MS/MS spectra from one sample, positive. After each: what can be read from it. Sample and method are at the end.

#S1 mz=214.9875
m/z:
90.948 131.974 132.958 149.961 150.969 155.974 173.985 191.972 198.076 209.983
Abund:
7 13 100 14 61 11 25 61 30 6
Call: Likely inorganic or metal-containing ion. Retention time: 128 s.

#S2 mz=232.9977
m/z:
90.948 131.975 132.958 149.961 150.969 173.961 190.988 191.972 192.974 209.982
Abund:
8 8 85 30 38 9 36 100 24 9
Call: Likely inorganic or metal-containing ion. Retention time: 138 s.

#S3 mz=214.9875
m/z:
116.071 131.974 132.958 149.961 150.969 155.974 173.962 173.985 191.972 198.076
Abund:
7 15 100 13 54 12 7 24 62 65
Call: Likely inorganic or metal-containing ion. Retention time: 138 s.

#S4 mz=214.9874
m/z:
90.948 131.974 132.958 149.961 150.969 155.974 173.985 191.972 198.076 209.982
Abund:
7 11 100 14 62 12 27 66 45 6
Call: Likely inorganic or metal-containing ion. Retention time: 133 s.

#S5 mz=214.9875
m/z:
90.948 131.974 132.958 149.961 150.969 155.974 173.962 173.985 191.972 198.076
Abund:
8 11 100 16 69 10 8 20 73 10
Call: Likely inorganic or metal-containing ion. Retention time: 148 s.

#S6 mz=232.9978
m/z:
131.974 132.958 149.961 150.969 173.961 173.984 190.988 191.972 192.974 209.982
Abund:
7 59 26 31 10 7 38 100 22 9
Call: Likely inorganic or metal-containing ion. Retention time: 148 s.

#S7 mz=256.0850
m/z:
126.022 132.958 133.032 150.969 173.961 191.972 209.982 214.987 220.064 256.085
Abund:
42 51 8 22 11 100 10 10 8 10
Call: Best ion formula, uncertain: C8H18NO6S+. This spectrum alone may not be enough to confirm it. Much of the strong signal is not assigned to this ion. Retention time: 130 s.

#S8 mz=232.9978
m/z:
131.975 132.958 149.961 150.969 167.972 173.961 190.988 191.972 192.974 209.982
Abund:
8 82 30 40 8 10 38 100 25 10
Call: Likely inorganic or metal-containing ion. Retention time: 133 s.

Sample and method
Organism: Mus musculus
MS platform: Q Exactive
Study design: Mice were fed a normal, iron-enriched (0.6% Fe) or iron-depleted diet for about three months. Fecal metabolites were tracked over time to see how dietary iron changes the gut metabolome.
Material: feces
Method: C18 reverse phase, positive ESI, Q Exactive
Extract: methanol-water (4:1)
Health: healthy
Study: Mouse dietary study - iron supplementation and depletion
